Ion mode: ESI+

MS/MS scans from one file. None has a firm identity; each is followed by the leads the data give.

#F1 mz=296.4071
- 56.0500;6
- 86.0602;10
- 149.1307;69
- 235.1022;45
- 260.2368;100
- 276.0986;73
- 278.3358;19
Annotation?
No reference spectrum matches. No confident formula. Fragments with one fitting formula: 86.0602 C4H8NO+, 56.0500 C3H6N+.

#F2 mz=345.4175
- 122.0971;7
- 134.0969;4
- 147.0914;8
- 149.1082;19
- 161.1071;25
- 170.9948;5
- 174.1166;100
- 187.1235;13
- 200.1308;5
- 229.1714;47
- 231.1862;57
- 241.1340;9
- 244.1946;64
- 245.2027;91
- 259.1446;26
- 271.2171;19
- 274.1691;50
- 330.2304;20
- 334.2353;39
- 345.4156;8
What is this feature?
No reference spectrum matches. No confident formula. Fragments with one fitting formula: 122.0971 C8H12N+.

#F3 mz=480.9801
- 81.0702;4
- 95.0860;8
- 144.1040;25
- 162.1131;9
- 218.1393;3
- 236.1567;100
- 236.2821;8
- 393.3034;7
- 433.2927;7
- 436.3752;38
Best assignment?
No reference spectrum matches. No confident formula. Fragments with one fitting formula: 162.1131 C7H16NO3+, 95.0860 C7H11+.

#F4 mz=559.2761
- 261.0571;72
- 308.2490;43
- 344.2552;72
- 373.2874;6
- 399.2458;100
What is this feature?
Ion formula probably C28H39N4O8+.

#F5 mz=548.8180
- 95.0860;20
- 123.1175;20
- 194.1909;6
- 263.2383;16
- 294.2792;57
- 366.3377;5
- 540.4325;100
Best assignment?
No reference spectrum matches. No confident formula. Fragments with one fitting formula: 123.1175 C9H15+, 95.0860 C7H11+.

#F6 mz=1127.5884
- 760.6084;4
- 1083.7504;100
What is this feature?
Ion formula probably C59H87N2O19+. Much of the strong signal is not assigned to this ion.

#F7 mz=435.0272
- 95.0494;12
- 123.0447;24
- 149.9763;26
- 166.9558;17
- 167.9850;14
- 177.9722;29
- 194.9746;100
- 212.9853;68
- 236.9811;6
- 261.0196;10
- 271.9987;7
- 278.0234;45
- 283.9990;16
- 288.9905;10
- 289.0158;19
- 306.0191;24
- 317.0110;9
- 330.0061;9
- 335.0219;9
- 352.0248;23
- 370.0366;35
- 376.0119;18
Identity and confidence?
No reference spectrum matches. Ranked ion formulas (unconfirmed): C19H10F3N2O5S+ (score 0.29, explains 100%). Fragments with one fitting formula: 123.0447 C7H7O2+, 95.0494 C6H7O+.

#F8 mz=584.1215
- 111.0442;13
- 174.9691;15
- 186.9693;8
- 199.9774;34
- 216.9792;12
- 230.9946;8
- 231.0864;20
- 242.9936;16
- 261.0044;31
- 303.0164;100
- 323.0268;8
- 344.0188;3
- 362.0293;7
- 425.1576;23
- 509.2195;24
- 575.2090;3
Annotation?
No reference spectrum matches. Ranked ion formulas (unconfirmed): C28H26NO11S+ (score 0.43, explains 89%). Fragments with one fitting formula: 111.0442 C6H7O2+.

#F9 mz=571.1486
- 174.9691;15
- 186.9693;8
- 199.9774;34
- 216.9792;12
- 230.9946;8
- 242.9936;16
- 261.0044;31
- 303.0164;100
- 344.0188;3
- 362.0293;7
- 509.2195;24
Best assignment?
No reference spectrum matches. Ranked ion formulas (unconfirmed): C25H31O13S+ (score 0.41, explains 78%).

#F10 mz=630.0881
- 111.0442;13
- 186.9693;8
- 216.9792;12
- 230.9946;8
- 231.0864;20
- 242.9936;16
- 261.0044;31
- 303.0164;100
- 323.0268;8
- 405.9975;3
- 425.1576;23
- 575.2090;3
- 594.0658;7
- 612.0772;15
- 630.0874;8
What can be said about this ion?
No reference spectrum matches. Ranked ion formulas (unconfirmed): C26H25NNaO14S+ (score 0.18, explains 91%). Precursor loses H2O to 612.0772. Fragments with one fitting formula: 111.0442 C6H7O2+.

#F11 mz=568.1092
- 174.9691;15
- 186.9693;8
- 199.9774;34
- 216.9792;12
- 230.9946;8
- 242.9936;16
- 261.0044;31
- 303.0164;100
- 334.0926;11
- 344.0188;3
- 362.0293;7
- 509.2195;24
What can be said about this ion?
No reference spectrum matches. Ranked ion formulas (unconfirmed): C24H26NO13S+ (score 0.27, explains 86%).

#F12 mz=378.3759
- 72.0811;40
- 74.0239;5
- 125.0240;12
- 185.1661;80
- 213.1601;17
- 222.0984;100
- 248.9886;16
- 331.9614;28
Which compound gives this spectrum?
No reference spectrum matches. No confident formula. Fragments with one fitting formula: 125.0240 C6H5O3+, 74.0239 C2H4NO2+, 72.0811 C4H10N+.

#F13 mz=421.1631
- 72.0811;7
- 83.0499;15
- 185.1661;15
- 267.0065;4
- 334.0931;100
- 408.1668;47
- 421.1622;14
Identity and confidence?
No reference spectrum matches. No confident formula. Fragments with one fitting formula: 83.0499 C5H7O+, 72.0811 C4H10N+.

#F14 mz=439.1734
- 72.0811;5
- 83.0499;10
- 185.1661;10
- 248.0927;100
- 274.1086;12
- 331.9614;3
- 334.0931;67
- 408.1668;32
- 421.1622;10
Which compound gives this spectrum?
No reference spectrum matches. Ranked ion formulas (unconfirmed): C20H27N2O9+ (score 0.14, explains 82%). Fragments with one fitting formula: 83.0499 C5H7O+.

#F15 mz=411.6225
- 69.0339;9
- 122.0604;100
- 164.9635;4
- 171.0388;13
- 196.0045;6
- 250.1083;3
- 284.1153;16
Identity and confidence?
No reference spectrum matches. No confident formula. Fragments with one fitting formula: 122.0604 C7H8NO+, 69.0339 C4H5O+.

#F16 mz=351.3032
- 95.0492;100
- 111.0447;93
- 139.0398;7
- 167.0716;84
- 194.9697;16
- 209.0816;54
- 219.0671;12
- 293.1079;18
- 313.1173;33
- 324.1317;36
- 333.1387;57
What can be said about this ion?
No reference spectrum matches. No confident formula. Fragments with one fitting formula: 139.0398 C7H7O3+, 111.0447 C6H7O2+, 95.0492 C6H7O+.

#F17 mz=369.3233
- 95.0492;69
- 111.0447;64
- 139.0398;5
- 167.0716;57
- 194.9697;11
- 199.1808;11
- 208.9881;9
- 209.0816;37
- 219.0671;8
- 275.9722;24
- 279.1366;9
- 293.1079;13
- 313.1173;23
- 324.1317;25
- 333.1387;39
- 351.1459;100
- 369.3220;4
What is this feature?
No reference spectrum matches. No confident formula. Fragments with one fitting formula: 111.0447 C6H7O2+, 95.0492 C6H7O+.

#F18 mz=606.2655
- 533.9168;4
- 536.2253;17 [C40H28N2+•]
- 561.2424;5
- 580.1830;3
- 591.2411;100 [C41H29N5+•]
What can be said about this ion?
Ion formula probably C42H32N5+.

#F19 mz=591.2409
- 436.1543;7
- 459.1986;100 [C23H32NaO8+]
- 533.9168;5
- 561.2424;6
What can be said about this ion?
Ion formula probably C28H40NaO12+.

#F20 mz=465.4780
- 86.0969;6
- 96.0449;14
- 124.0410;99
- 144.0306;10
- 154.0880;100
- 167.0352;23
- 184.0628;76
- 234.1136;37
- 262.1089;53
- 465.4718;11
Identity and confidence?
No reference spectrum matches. No confident formula. Fragments with one fitting formula: 96.0449 C5H6NO+, 86.0969 C5H12N+.

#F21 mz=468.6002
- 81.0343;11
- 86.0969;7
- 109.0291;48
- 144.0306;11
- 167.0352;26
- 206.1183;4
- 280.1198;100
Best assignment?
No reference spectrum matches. No confident formula. Fragments with one fitting formula: 109.0291 C6H5O2+, 86.0969 C5H12N+, 81.0343 C5H5O+.

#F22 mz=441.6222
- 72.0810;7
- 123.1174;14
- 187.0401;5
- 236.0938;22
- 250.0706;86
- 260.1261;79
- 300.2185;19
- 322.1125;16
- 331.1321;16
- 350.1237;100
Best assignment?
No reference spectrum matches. No confident formula. Fragments with one fitting formula: 123.1174 C9H15+, 72.0810 C4H10N+.
